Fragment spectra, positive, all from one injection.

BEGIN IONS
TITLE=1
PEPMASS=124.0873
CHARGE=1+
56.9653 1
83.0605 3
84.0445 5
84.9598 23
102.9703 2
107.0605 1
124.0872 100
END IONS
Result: Ion formula probably C6H10N3+. This spectrum alone may not be enough to confirm it. It comes off at 351 s.

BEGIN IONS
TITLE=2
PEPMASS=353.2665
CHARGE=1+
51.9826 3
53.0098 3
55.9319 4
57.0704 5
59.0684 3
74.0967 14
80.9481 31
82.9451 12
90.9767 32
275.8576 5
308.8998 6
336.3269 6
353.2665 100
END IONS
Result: Ion formula C19H38NaO4+; adduct and structure open. Another ion of the same compound would help confirm this. It comes off at 351 s.

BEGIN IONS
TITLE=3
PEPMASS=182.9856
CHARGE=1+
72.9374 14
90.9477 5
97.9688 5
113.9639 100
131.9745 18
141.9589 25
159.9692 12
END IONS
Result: Reads as inorganic or metal-containing ion. It comes off at 352 s.

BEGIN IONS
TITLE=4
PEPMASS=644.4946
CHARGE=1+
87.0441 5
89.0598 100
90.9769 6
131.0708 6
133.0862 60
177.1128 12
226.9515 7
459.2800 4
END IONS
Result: Likely formula C32H66O11 ([M+NH4]+, ion C32H70NO11+). It comes off at 353 s.
Peak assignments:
87.0441 C4H7O2+
89.0598 C4H9O2+
131.0708 C6H11O3+
133.0862 C6H13O3+
177.1128 C8H17O4+
459.2800 C20H43O11+
Ranked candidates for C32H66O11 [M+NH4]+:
37% CCCCCCCCCCCCOCCOCCOCCOCCOCCOCCOCCOCCOCCOCCO
6% CC(C)CC(C)CC(CC(C)C)OCCOCCOCCOCCOCCOCCOCCOCCOCCOCCO
4% CCCCCCCCCCC(C)OCCOCCOCCOCCOCCOCCOCCOCCOCCOCCO (in silico)
53% other

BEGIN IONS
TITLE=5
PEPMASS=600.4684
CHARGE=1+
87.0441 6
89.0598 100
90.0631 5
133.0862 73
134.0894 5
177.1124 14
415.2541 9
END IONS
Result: [M+NH4]+ of C30H62O10; probably Polidocanol, CCCCCCCCCCCCOCCOCCOCCOCCOCCOCCOCCOCCOCCO or a near isomer. Likely class: Organooxygen compounds. It comes off at 354 s.
Peak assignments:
87.0441 C4H7O2+
89.0598 C4H9O2+
133.0862 C6H13O3+
177.1124 C8H17O4+
415.2541 C18H39O10+
Ranked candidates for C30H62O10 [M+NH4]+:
86% Polidocanol, CCCCCCCCCCCCOCCOCCOCCOCCOCCOCCOCCOCCOCCO
14% other

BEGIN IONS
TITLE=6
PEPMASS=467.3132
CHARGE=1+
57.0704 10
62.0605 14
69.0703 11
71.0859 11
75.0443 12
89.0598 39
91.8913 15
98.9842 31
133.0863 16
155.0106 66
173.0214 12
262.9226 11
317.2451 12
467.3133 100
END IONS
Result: Likely formula C28H44O4 ([M+Na]+, ion C28H44NaO4+). This scan alone may not settle the call. It comes off at 354 s.
Peak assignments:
57.0704 C4H9+
69.0703 C5H9+
71.0859 C5H11+
75.0443 C3H7O2+
173.0214 C8H6NaO3+
317.2451 C19H34NaO2+
467.3133 precursor

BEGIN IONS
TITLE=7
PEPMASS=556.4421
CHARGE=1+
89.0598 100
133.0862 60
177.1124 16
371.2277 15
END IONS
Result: [M+NH4]+ of C28H58O9; probably Octaethylene glycol monododecyl ether, CCCCCCCCCCCCOCCOCCOCCOCCOCCOCCOCCOCCO or a near isomer. It comes off at 354 s.
Peak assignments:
89.0598 C4H9O2+
133.0862 C6H13O3+
177.1124 C8H17O4+
371.2277 C16H35O9+
Ranked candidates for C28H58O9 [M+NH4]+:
74% Octaethylene glycol monododecyl ether, CCCCCCCCCCCCOCCOCCOCCOCCOCCOCCOCCOCCO
26% other

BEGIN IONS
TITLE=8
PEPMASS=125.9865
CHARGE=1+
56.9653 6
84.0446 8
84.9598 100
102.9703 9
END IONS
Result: Likely calcium adduct ion: CaC3H4NO2+. It comes off at 354 s.

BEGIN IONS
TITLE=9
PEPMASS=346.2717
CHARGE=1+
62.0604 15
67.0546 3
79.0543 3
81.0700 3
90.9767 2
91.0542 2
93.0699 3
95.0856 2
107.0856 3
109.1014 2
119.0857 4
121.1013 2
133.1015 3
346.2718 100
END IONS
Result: A weak lead: NAE 18:2, C20H37NO2, [M+Na]+. It comes off at 356 s.
Peak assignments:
62.0604 C2H8NO+
67.0546 C5H7+
79.0543 C6H7+
81.0700 C6H9+
91.0542 C7H7+
93.0699 C7H9+
95.0856 C7H11+
107.0856 C8H11+
109.1014 C8H13+
119.0857 C9H11+
121.1013 C9H13+
133.1015 C10H13+
346.2718 precursor

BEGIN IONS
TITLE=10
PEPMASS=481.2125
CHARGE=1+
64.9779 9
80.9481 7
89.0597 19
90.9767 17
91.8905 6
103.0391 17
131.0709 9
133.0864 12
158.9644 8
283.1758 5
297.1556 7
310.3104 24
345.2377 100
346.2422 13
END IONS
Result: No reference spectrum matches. No confident formula. Small ions: 133.0864 C6H13O3+, 131.0709 C6H11O3+, 103.0391 C4H7O3+, 89.0597 C4H9O2+. Commonly read as 89.0597 (polyethylene glycol unit), though other structures fit. It comes off at 358 s.

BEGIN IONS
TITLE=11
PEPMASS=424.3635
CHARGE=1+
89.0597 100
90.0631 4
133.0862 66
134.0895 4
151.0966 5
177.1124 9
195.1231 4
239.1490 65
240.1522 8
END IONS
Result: [M+NH4]+ of C22H46O6; probably Laureth-5, CCCCCCCCCCCCOCCOCCOCCOCCOCCO or a near isomer. It comes off at 358 s.
Peak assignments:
151.0966 C6H15O4+
195.1231 C8H19O5+
239.1490 C10H23O6+
Ranked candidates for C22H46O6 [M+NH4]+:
49% Laureth-5, CCCCCCCCCCCCOCCOCCOCCOCCOCCO
17% CCCCCCCCCCC(C)OCCOCCOCCOCCOCCO
9% CCCCCCCCCC(CC)OCCOCCOCCOCCOCCO
4% CCCCCCCC(CCCC)OCCOCCOCCOCCOCCO
21% other

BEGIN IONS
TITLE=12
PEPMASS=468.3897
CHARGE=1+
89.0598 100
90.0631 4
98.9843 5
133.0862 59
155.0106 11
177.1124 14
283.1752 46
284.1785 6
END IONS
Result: Likely formula C24H50O7 ([M+NH4]+, ion C24H54NO7+). It comes off at 358 s.
Peak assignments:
283.1752 C12H27O7+
Ranked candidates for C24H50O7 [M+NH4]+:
15% Hexaethylene glycol monododecyl ether, CCCCCCCCCCCCOCCOCCOCCOCCOCCOCCO
5% CCCCCCCCCCC(C)OCCOCCOCCOCCOCCOCCO (in silico)
4% CCCCCCCC(CCCC)OCCOCCOCCOCCOCCOCCO
76% other

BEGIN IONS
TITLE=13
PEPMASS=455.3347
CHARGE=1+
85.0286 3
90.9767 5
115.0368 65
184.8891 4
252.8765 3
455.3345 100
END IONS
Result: Likely formula C24H48O6 ([M+Na]+, ion C24H48NaO6+). This scan alone may not settle the call. It comes off at 358 s.
Peak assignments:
85.0286 C4H5O2+
115.0368 C3H8NaO3+
455.3345 precursor

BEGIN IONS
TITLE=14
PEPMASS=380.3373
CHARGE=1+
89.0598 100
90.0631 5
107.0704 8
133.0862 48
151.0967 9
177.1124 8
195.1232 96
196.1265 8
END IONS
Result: [M+NH4]+ of C20H42O5; a weak lead is 3,6,9,12-Tetraoxatetracosan-1-ol, CCCCCCCCCCCCOCCOCCOCCOCCO or something close to it. It comes off at 359 s.
Peak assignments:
107.0704 C4H11O3+
151.0967 C6H15O4+
195.1232 C8H19O5+
Ranked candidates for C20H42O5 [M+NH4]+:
69% 3,6,9,12-Tetraoxatetracosan-1-ol, CCCCCCCCCCCCOCCOCCOCCOCCO
9% 2-[2-[2-(2-dodecan-2-yloxyethoxy)ethoxy]ethoxy]ethanol, CCCCCCCCCCC(C)OCCOCCOCCOCCO
6% 2-[2-[2-(2-dodecan-3-yloxyethoxy)ethoxy]ethoxy]ethanol, CCCCCCCCCC(CC)OCCOCCOCCOCCO
16% other

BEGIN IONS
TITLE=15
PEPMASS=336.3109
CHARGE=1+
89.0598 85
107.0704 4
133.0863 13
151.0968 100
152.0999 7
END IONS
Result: [M+NH4]+ of C18H38O4; probably Triethylene Glycol Monododecyl Ether, CCCCCCCCCCCCOCCOCCOCCO or a near isomer. It comes off at 359 s.
Peak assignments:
107.0704 C4H11O3+
151.0968 C6H15O4+
Ranked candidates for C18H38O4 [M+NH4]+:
78% Triethylene Glycol Monododecyl Ether, CCCCCCCCCCCCOCCOCCOCCO
5% 2-[2-(2-dodecan-2-yloxyethoxy)ethoxy]ethanol, CCCCCCCCCCC(C)OCCOCCOCCO
4% 2-[2-(2-dodecan-3-yloxyethoxy)ethoxy]ethanol, CCCCCCCCCC(CC)OCCOCCOCCO
13% other

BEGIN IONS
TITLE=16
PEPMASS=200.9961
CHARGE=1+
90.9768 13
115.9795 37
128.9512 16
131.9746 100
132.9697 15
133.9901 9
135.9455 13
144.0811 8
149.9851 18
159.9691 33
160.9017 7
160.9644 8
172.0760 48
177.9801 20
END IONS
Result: Reads as inorganic or metal-containing ion. It comes off at 360 s.

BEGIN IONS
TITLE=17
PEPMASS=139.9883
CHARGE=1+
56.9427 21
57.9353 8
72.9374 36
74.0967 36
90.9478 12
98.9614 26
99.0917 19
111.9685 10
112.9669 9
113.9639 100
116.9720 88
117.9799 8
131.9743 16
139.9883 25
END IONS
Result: Reads as inorganic or metal-containing ion. It comes off at 360 s.

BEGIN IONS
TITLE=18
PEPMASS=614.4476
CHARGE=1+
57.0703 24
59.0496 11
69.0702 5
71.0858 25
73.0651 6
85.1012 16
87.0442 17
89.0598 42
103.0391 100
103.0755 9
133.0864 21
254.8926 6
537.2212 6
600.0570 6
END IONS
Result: [M+NH4]+ of C30H60O11; probably CCCCCCCCCCCCOCCOCCOCCOCCOCCOCCOCCOCCOCC(=O)O or a near isomer. It comes off at 360 s.
Peak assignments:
57.0703 C4H9+
59.0496 C3H7O+
69.0702 C5H9+
71.0858 C5H11+
73.0651 C4H9O+
85.1012 C6H13+
87.0442 C4H7O2+
89.0598 C4H9O2+
103.0391 C4H7O3+
103.0755 C5H11O2+
133.0864 C6H13O3+
Ranked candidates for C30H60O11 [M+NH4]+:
70% CCCCCCCCCCCCOCCOCCOCCOCCOCCOCCOCCOCCOCC(=O)O
30% other

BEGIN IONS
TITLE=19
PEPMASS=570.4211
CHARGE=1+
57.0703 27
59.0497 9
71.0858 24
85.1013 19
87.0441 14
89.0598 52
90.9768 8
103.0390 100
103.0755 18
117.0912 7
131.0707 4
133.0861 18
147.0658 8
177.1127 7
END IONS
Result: [M+NH4]+ of C28H56O10; a weak lead is CCCCCCCCCCCCOCCOCCOCCOCCOCCOCCOCCOCC(=O)O or something close to it. It comes off at 361 s.
Peak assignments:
57.0703 C4H9+
59.0497 C3H7O+
71.0858 C5H11+
85.1013 C6H13+
87.0441 C4H7O2+
89.0598 C4H9O2+
103.0390 C4H7O3+
103.0755 C5H11O2+
117.0912 C6H13O2+
131.0707 C6H11O3+
133.0861 C6H13O3+
147.0658 C6H11O4+
177.1127 C8H17O4+
Ranked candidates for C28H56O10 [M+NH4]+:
53% CCCCCCCCCCCCOCCOCCOCCOCCOCCOCCOCCOCC(=O)O
47% other

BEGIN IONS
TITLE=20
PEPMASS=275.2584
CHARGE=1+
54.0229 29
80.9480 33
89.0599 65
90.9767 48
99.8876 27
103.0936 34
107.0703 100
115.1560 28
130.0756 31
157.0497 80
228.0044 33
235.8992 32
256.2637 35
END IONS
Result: Ion formula C16H35O3+; adduct and structure open. This scan alone may not settle the call. It comes off at 362 s.

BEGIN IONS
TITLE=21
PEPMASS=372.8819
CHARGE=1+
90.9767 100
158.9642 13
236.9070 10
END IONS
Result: Reads as inorganic or metal-containing ion. It comes off at 364 s.

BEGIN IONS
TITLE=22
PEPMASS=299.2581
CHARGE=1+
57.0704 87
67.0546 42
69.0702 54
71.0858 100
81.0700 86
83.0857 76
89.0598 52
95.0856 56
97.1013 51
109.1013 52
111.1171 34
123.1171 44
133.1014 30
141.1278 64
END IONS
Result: Likely formula C18H34O3 ([M+H]+, ion C18H35O3+). Likely class: Fatty Acyls. It comes off at 365 s.
Peak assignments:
57.0704 C4H9+
67.0546 C5H7+
69.0702 C5H9+
71.0858 C5H11+
81.0700 C6H9+
83.0857 C6H11+
95.0856 C7H11+
97.1013 C7H13+
109.1013 C8H13+
111.1171 C8H15+
123.1171 C9H15+
133.1014 C10H13+
141.1278 C9H17O+
Ranked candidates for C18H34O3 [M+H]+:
46% 9-Oxooctadecanoic acid, CCCCCCCCCC(=O)CCCCCCCC(=O)O
5% 10-Oxooctadecanoic acid, CCCCCCCCC(=O)CCCCCCCCC(=O)O
4% FA 18:1+1O, CCCCCCCCC1OC1CCCCCCCC(=O)O
45% other

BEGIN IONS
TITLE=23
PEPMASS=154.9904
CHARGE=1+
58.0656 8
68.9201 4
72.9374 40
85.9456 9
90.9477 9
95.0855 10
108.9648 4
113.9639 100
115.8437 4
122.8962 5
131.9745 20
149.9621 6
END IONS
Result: Reads as inorganic or metal-containing ion. It comes off at 365 s.

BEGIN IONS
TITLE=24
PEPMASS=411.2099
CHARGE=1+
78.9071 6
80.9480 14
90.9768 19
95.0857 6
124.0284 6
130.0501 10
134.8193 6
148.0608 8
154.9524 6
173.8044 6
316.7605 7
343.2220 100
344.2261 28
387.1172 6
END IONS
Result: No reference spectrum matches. No confident formula. Small ions: 148.0608 C5H10NO4+, 130.0501 C5H8NO3+, 95.0857 C7H11+. It comes off at 366 s.

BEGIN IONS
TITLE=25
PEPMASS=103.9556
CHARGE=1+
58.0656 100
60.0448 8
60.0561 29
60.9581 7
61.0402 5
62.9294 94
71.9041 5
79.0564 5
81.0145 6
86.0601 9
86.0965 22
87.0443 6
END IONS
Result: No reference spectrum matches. No confident formula. It comes off at 366 s.

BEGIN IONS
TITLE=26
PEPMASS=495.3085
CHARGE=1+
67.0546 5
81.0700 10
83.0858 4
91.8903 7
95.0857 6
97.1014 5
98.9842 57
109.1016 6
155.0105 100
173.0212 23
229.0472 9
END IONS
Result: Likely formula C24H47O8P ([M+H]+, ion C24H48O8P+). It comes off at 368 s.
Peak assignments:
67.0546 C5H7+
81.0700 C6H9+
83.0858 C6H11+
95.0857 C7H11+
97.1014 C7H13+
98.9842 H4O4P+
109.1016 C8H13+
155.0105 C3H8O5P+
173.0212 C3H10O6P+
229.0472 C6H14O7P+

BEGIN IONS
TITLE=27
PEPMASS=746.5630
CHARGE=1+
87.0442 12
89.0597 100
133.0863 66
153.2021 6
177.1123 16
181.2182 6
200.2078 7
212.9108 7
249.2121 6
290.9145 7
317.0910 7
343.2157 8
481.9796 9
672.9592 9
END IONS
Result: Likely formula C37H76O13 ([M+NH4]+, ion C37H80NO13+). It comes off at 368 s.
Peak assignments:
87.0442 C4H7O2+
89.0597 C4H9O2+
133.0863 C6H13O3+
177.1123 C8H17O4+
Ranked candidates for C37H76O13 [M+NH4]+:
46% CCCCCCCCCCCCCOCCOCCOCCOCCOCCOCCOCCOCCOCCOCCOCCOCCO
4% CC(C)CCCCCCCCCCOCCOCCOCCOCCOCCOCCOCCOCCOCCOCCOCCOCCO
50% other

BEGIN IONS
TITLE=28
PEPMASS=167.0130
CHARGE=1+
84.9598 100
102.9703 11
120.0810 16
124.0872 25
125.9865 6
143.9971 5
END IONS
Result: Likely calcium adduct ion: CaC5H7N2O2+. It comes off at 369 s.

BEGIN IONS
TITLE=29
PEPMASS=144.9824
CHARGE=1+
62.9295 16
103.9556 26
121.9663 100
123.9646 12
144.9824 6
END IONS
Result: Reads as inorganic or metal-containing ion. It comes off at 369 s.

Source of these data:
Species: Homo sapiens
Mass spectrometer: Q Exactive
Preparation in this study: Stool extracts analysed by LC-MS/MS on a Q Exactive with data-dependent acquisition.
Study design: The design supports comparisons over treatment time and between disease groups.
Material: feces
Time: week 2
Clinical group: ulcerative colitis
Study: Untargeted Metabolomics Samples UCSD
Accession: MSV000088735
